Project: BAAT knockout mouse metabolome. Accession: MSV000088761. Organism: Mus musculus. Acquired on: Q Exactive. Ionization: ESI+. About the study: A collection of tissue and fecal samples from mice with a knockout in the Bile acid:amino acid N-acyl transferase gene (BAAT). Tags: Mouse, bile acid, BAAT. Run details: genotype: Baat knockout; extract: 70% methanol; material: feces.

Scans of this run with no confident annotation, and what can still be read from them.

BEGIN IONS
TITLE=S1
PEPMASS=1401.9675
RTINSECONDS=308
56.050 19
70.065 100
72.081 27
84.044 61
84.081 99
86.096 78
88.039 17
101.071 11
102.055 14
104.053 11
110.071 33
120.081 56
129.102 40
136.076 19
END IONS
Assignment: Small ions: 136.076 C8H10NO+, 129.102 C6H13N2O+, 120.081 C8H10N+, 110.071 C5H8N3+, 102.055 C4H8NO2+, 101.071 C4H9N2O+, 88.039 C3H6NO2+, 86.096 C5H12N+, 84.081 C5H10N+, 84.044 C4H6NO+, 72.081 C4H10N+, 70.065 C4H8N+, 56.050 C3H6N+.

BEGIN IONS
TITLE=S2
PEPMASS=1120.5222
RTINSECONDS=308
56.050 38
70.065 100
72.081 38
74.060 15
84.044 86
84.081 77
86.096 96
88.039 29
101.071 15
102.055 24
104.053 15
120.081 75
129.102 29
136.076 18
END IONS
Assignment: Small ions: 136.076 C8H10NO+, 129.102 C6H13N2O+, 120.081 C8H10N+, 102.055 C4H8NO2+, 101.071 C4H9N2O+, 88.039 C3H6NO2+, 86.096 C5H12N+, 84.081 C5H10N+, 84.044 C4H6NO+, 74.060 C3H8NO+, 72.081 C4H10N+, 70.065 C4H8N+, 56.050 C3H6N+.

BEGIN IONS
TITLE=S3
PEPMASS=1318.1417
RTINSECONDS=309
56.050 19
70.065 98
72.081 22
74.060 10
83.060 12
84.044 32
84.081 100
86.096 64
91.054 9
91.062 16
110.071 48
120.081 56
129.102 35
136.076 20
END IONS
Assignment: Small ions: 136.076 C8H10NO+, 129.102 C6H13N2O+, 120.081 C8H10N+, 110.071 C5H8N3+, 91.054 C7H7+, 86.096 C5H12N+, 84.081 C5H10N+, 84.044 C4H6NO+, 83.060 C4H7N2+, 74.060 C3H8NO+, 72.081 C4H10N+, 70.065 C4H8N+, 56.050 C3H6N+.

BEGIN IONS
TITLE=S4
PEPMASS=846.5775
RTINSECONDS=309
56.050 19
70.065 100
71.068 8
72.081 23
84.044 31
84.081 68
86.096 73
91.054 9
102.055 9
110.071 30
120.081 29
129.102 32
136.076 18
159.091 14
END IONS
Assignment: Small ions: 159.091 C10H11N2+, 136.076 C8H10NO+, 129.102 C6H13N2O+, 120.081 C8H10N+, 110.071 C5H8N3+, 102.055 C4H8NO2+, 91.054 C7H7+, 86.096 C5H12N+, 84.081 C5H10N+, 84.044 C4H6NO+, 72.081 C4H10N+, 70.065 C4H8N+, 56.050 C3H6N+.

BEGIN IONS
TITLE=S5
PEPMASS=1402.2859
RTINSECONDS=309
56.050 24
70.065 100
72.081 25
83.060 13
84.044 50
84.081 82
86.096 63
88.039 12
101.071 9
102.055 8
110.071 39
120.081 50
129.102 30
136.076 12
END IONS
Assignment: Small ions: 136.076 C8H10NO+, 129.102 C6H13N2O+, 120.081 C8H10N+, 110.071 C5H8N3+, 102.055 C4H8NO2+, 101.071 C4H9N2O+, 88.039 C3H6NO2+, 86.096 C5H12N+, 84.081 C5H10N+, 84.044 C4H6NO+, 83.060 C4H7N2+, 72.081 C4H10N+, 70.065 C4H8N+, 56.050 C3H6N+.

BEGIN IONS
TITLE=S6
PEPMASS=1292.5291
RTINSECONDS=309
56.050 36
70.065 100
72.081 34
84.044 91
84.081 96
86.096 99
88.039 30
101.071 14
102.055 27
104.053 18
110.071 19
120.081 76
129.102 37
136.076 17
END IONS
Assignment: Small ions: 136.076 C8H10NO+, 129.102 C6H13N2O+, 120.081 C8H10N+, 110.071 C5H8N3+, 102.055 C4H8NO2+, 101.071 C4H9N2O+, 88.039 C3H6NO2+, 86.096 C5H12N+, 84.081 C5H10N+, 84.044 C4H6NO+, 72.081 C4H10N+, 70.065 C4H8N+, 56.050 C3H6N+.

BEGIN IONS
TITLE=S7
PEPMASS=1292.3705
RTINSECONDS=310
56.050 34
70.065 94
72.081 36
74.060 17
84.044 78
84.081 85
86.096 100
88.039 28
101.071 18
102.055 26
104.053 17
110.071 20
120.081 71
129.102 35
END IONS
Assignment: Small ions: 129.102 C6H13N2O+, 120.081 C8H10N+, 110.071 C5H8N3+, 102.055 C4H8NO2+, 101.071 C4H9N2O+, 88.039 C3H6NO2+, 86.096 C5H12N+, 84.081 C5H10N+, 84.044 C4H6NO+, 74.060 C3H8NO+, 72.081 C4H10N+, 70.065 C4H8N+, 56.050 C3H6N+.

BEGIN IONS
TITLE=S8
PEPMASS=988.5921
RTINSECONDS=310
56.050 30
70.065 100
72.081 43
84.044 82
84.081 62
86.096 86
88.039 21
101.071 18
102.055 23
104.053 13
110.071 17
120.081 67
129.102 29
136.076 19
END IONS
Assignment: Tentatively CC(CC(=O)NCCS(=O)(=O)O)C1CCC2C3C(O)CC4CC(O)CCC4(C)C3CCC12C or a related isomer (C25H43NO6S, [2M+NH4]+). This ion alone may not settle the call.
Peaks: m/z 56.050 C3H6N+; m/z 70.065 C4H8N+; m/z 72.081 C4H10N+; m/z 84.044 C4H6NO+; m/z 84.081 C5H10N+; m/z 86.096 C5H12N+; m/z 88.039 C3H6NO2+; m/z 101.071 C4H9N2O+; m/z 102.055 C4H8NO2+; m/z 104.053 C4H10NS+; m/z 110.071 C5H8N3+; m/z 120.081 C8H10N+; m/z 129.102 C6H13N2O+; m/z 136.076 C8H10NO+

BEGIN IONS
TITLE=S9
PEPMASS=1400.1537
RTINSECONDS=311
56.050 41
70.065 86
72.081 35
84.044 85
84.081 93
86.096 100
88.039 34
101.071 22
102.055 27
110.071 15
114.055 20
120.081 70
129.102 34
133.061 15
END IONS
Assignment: Small ions: 129.102 C6H13N2O+, 120.081 C8H10N+, 114.055 C5H8NO2+, 110.071 C5H8N3+, 102.055 C4H8NO2+, 101.071 C4H9N2O+, 88.039 C3H6NO2+, 86.096 C5H12N+, 84.081 C5H10N+, 84.044 C4H6NO+, 72.081 C4H10N+, 70.065 C4H8N+, 56.050 C3H6N+.

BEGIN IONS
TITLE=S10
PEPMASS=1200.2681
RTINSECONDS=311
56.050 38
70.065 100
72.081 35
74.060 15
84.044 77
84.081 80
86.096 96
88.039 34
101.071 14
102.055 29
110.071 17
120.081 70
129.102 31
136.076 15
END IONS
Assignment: Small ions: 136.076 C8H10NO+, 129.102 C6H13N2O+, 120.081 C8H10N+, 110.071 C5H8N3+, 102.055 C4H8NO2+, 101.071 C4H9N2O+, 88.039 C3H6NO2+, 86.096 C5H12N+, 84.081 C5H10N+, 84.044 C4H6NO+, 74.060 C3H8NO+, 72.081 C4H10N+, 70.065 C4H8N+, 56.050 C3H6N+.

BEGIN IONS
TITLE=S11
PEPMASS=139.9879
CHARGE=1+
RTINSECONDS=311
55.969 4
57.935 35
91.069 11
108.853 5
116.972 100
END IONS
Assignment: Likely inorganic or metal-containing ion.

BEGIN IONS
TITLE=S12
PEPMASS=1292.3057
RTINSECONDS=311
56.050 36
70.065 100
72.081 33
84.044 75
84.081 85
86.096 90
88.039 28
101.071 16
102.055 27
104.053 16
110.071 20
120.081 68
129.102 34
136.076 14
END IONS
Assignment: Small ions: 136.076 C8H10NO+, 129.102 C6H13N2O+, 120.081 C8H10N+, 110.071 C5H8N3+, 102.055 C4H8NO2+, 101.071 C4H9N2O+, 88.039 C3H6NO2+, 86.096 C5H12N+, 84.081 C5H10N+, 84.044 C4H6NO+, 72.081 C4H10N+, 70.065 C4H8N+, 56.050 C3H6N+.

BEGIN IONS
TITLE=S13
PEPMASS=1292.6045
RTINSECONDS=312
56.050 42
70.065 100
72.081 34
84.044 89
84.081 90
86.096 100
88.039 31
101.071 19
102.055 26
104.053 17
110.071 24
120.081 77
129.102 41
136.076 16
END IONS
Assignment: Small ions: 136.076 C8H10NO+, 129.102 C6H13N2O+, 120.081 C8H10N+, 110.071 C5H8N3+, 102.055 C4H8NO2+, 101.071 C4H9N2O+, 88.039 C3H6NO2+, 86.096 C5H12N+, 84.081 C5H10N+, 84.044 C4H6NO+, 72.081 C4H10N+, 70.065 C4H8N+, 56.050 C3H6N+.

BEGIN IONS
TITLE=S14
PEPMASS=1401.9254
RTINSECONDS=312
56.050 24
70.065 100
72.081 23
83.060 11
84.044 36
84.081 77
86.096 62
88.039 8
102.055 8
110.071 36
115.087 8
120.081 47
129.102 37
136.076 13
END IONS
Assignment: Small ions: 136.076 C8H10NO+, 129.102 C6H13N2O+, 120.081 C8H10N+, 115.087 C5H11N2O+, 110.071 C5H8N3+, 102.055 C4H8NO2+, 88.039 C3H6NO2+, 86.096 C5H12N+, 84.081 C5H10N+, 84.044 C4H6NO+, 83.060 C4H7N2+, 72.081 C4H10N+, 70.065 C4H8N+, 56.050 C3H6N+.

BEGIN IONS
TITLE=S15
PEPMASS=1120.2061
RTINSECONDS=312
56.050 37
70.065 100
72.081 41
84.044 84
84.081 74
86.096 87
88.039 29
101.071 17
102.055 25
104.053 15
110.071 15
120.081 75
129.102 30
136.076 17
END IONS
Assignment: Small ions: 136.076 C8H10NO+, 129.102 C6H13N2O+, 120.081 C8H10N+, 110.071 C5H8N3+, 102.055 C4H8NO2+, 101.071 C4H9N2O+, 88.039 C3H6NO2+, 86.096 C5H12N+, 84.081 C5H10N+, 84.044 C4H6NO+, 72.081 C4H10N+, 70.065 C4H8N+, 56.050 C3H6N+.
